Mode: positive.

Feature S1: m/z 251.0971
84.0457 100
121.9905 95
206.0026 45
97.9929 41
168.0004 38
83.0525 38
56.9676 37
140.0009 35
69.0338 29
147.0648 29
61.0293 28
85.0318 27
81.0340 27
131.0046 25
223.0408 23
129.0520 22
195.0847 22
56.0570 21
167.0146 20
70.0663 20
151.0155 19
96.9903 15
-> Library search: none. No confident formula. Low-mass fragments fit 81.0340 C5H5O+, 70.0663 C4H8N+, 61.0293 C2H5O2+. Possible markers: 70.0663 (proline immonium). tR 362 s.

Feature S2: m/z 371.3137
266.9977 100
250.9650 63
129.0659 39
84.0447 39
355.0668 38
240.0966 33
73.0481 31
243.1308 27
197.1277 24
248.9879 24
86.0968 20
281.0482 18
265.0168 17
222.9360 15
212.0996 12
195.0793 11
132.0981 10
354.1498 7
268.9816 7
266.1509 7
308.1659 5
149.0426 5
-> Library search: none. No confident formula. Low-mass fragments fit 129.0659 C5H9N2O2+, 86.0968 C5H12N+, 84.0447 C4H6NO+. Possible markers: 86.0968 (leucine or isoleucine immonium), 84.0447 (glutamate or glutamine fragment). tR 369 s.

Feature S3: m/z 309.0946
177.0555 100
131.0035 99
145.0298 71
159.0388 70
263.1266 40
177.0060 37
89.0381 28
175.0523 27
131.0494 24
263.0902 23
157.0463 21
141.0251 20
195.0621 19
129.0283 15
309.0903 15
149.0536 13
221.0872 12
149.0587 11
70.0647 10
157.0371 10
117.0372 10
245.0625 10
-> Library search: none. No confident formula. Losses from the precursor: CH2O2 to 263.0902. Low-mass fragments fit 89.0381 C7H5+, 70.0647 C4H8N+. tR 374 s.

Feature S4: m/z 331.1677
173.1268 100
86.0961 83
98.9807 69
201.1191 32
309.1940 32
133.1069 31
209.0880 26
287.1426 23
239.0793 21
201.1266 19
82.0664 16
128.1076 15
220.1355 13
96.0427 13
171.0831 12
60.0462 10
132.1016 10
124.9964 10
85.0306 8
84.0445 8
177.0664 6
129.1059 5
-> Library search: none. No confident formula. Low-mass fragments fit 128.1076 C7H14NO+, 86.0961 C5H12N+, 84.0445 C4H6NO+. Possible markers: 86.0961 (leucine or isoleucine immonium). tR 360 s.

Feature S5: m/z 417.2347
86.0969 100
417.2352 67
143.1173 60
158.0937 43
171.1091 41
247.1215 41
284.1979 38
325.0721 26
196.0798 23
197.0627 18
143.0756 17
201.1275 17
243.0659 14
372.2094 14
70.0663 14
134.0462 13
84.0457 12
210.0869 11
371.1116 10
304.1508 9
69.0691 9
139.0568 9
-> Best ion formula, uncertain: C18H33N4O7+. A better scan would help confirm this. Estimated probability 0.74. tR 384 s.
Assigned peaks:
m/z 417.2352 C18H33N4O7+ precursor
m/z 304.1508 C12H22N3O6+
m/z 284.1979 C14H26N3O3+
m/z 210.0869 C9H12N3O3+
m/z 201.1275 C14H17O+
m/z 143.1173 C7H15N2O+
m/z 86.0969 C5H12N+
m/z 84.0457 C4H6NO+
m/z 70.0663 C4H8N+
m/z 69.0691 C5H9+

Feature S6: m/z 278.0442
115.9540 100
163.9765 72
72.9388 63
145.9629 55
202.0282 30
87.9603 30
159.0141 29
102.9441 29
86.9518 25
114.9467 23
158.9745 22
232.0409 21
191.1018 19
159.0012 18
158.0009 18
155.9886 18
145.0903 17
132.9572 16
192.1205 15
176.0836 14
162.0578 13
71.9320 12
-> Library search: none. No confident formula. Losses from the precursor: CH2O2 to 232.0409. tR 372 s.

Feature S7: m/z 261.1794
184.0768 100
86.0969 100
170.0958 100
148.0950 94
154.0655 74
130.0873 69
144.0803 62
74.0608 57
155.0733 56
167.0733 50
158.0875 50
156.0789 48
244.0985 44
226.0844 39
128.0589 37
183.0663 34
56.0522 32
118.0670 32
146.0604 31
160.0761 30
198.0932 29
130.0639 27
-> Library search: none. No confident formula. Low-mass fragments fit 86.0969 C5H12N+. Possible markers: 86.0969 (leucine or isoleucine immonium). tR 367 s.

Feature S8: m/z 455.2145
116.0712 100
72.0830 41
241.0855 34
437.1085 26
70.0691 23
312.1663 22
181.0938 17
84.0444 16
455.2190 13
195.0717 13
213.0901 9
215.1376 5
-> Ion C20H31N4O8+, likely [M+H]+ of C20H30N4O8; structure open. Estimated probability 0.72. tR 384 s.
Possible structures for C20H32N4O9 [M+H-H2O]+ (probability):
CC(C)C(NC(=O)C(CCC(=O)O)NC(=O)C(N)CCC(=O)O)C(=O)N1CCCC1C(=O)O (in silico): 0.18
other: 0.82
Assigned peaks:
m/z 455.2190 C20H31N4O8+ precursor
m/z 312.1663 C12H26NO8+
m/z 241.0855 C15H13O3+
m/z 195.0717 C4H11N4O5+
m/z 181.0938 C4H13N4O4+
m/z 116.0712 C5H10NO2+
m/z 84.0444 C4H6NO+

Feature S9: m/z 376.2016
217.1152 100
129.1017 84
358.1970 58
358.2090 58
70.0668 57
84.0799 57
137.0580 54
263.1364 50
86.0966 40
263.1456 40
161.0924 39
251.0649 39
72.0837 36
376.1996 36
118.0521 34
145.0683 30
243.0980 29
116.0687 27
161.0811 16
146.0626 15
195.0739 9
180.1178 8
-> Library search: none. No confident formula. Low-mass fragments fit 86.0966 C5H12N+, 84.0799 C5H10N+. Possible markers: 86.0966 (leucine or isoleucine immonium), 84.0799 (lysine or pipecolate immonium). tR 379 s.

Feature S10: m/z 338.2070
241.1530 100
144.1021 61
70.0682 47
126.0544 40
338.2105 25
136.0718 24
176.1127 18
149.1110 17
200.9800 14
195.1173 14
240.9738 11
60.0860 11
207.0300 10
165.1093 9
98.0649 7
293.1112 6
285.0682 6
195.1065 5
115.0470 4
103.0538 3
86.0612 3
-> Ion formula C17H28N3O4+; adduct and structure open. A better scan would help confirm this. tR 360 s.

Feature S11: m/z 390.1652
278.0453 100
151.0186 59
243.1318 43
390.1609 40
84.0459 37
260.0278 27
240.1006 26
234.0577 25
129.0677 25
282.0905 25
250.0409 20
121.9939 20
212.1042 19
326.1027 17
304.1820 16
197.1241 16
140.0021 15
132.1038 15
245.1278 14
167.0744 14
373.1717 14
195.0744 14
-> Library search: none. No confident formula. tR 363 s.

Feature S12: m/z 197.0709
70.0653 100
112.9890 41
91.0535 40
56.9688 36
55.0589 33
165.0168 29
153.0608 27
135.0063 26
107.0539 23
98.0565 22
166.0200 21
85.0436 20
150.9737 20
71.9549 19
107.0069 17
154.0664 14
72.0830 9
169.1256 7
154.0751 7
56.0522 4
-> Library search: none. No confident formula. Losses from the precursor: HNCO to 154.0664. Low-mass fragments fit 70.0653 C4H8N+. Possible markers: 70.0653 (proline immonium). tR 360 s.

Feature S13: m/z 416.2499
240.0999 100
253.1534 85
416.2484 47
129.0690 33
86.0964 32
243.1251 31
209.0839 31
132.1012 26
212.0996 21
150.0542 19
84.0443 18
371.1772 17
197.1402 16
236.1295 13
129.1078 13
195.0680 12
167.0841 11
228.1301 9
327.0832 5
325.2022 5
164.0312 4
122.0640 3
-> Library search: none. No confident formula. Low-mass fragments fit 86.0964 C5H12N+, 84.0443 C4H6NO+. Possible markers: 86.0964 (leucine or isoleucine immonium), 84.0443 (glutamate or glutamine fragment). tR 361 s.

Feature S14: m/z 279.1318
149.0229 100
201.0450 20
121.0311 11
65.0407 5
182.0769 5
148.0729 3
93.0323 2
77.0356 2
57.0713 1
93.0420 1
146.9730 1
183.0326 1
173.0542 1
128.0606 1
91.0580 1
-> Best ion formula, uncertain: C14H19N2O4+. Estimated probability 0.61. tR 380 s.
Assigned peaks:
m/z 149.0229 C8H5O3+

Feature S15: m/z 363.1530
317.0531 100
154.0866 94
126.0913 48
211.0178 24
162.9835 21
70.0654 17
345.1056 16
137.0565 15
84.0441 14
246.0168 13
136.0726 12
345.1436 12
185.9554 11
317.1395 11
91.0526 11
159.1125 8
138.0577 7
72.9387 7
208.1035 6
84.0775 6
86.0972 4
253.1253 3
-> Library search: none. No confident formula. Losses from the precursor: H2O to 345.1436. Low-mass fragments fit 84.0441 C4H6NO+, 70.0654 C4H8N+. Possible markers: 70.0654 (proline immonium). tR 360 s.

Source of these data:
Source given for the study: vinegar
Acquired on: Agilent 5977B,  TripleTOF5600
Material: commercial vinegar
Study: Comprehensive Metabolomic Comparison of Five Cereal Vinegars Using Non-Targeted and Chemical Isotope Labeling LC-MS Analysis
Keywords: GC-MS, LC-MS
